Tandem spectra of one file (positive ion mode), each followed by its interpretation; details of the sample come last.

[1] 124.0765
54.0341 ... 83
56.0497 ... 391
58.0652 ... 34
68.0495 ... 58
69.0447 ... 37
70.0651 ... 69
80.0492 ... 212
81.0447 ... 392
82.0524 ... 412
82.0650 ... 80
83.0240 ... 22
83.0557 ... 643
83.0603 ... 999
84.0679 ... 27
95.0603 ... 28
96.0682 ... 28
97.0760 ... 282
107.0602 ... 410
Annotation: Low-mass fragments fit 82.0650 C5H8N+, 80.0492 C5H6N+, 70.0651 C4H8N+, 68.0495 C4H6N+, 56.0497 C3H6N+, 54.0341 C3H4N+. Retention 1.0 min.

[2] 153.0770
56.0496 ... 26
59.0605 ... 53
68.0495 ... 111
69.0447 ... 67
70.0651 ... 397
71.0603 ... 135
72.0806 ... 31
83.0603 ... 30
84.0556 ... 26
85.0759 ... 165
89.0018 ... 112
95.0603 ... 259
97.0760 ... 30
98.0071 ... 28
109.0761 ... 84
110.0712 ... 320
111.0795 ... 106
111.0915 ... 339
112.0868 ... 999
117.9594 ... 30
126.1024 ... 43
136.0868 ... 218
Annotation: Best ion formula, uncertain: C6H9N4O+. Retention 1.0 min.

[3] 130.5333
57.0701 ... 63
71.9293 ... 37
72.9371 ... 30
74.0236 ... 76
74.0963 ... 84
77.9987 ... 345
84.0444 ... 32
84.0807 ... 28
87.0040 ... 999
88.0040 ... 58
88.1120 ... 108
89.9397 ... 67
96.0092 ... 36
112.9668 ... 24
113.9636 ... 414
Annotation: No confident match or formula. Retention 1.1 min.

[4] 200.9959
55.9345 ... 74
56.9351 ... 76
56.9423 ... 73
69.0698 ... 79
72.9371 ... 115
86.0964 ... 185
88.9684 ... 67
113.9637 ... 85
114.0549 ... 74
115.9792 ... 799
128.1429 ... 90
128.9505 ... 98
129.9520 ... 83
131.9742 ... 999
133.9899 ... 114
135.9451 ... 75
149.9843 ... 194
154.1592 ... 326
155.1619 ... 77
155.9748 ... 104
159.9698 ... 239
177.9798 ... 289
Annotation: Likely inorganic or metal-containing ion. Retention 1.1 min.

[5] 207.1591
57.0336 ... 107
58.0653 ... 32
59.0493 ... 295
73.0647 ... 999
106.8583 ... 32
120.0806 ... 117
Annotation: Ranked ion formulas (unconfirmed): C10H23O4+ 0.72. Top candidate: [M+H]+ of C10H22O4. Assuming C10H23O4+: peaks explained: 73.0647 C4H9O+, 59.0493 C3H7O+, 57.0336 C3H5O+. Retention 4.5 min.

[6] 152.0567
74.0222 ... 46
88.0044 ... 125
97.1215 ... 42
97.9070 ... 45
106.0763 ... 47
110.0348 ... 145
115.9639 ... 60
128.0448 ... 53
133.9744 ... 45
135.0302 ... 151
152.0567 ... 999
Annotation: Composition C5H6N5O+; not identified further. Retention 5.2 min.

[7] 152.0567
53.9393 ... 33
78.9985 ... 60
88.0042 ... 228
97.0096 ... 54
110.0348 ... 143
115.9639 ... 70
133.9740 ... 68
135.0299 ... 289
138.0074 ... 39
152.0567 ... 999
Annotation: Composition C5H6N5O+; not identified further. Retention 6.0 min.

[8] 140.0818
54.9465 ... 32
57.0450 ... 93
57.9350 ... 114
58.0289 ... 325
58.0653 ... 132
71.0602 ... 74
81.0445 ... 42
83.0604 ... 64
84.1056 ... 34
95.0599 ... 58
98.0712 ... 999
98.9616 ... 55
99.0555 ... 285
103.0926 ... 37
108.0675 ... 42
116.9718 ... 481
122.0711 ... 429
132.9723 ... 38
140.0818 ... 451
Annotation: C6H10N3O+; most likely C6H9N3O as [M+H]+. No structure assigned. Retention 6.6 min.
Fragment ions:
  m/z 140.0818 precursor
  m/z 122.0711 C6H8N3+ loss of H2O
  m/z 99.0555 C4H7N2O+ loss of C2H3N
  m/z 98.0712 C4H8N3+ loss of C2H2O
  m/z 95.0599 C5H7N2+ loss of CH3NO
  m/z 83.0604 C4H7N2+ loss of C2H3NO
  m/z 81.0445 C4H5N2+ loss of C2H5NO
  m/z 71.0602 C3H7N2+ loss of C3H3NO
  m/z 58.0653 C3H8N+ loss of C3H2N2O
  m/z 58.0289 C2H4NO+ loss of C4H6N2
  m/z 57.0450 C2H5N2+ loss of C4H5NO

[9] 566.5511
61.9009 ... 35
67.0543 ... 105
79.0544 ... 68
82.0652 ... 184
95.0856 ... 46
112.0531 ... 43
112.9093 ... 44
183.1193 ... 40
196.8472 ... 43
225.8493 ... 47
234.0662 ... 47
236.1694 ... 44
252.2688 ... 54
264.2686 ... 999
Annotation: Probably Cer 36:1;O2, C36H71NO3, as [M+H]+. Retention 9.8 min.
Fragment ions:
  m/z 264.2686 C18H34N+
  m/z 252.2688 C17H34N+
  m/z 95.0856 C7H11+
  m/z 82.0652 C5H8N+
  m/z 79.0544 C6H7+
  m/z 67.0543 C5H7+

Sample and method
Instrument: Q Exactive
Study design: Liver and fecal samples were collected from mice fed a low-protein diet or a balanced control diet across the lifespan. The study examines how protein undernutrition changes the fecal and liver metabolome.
Run type: blank
Project: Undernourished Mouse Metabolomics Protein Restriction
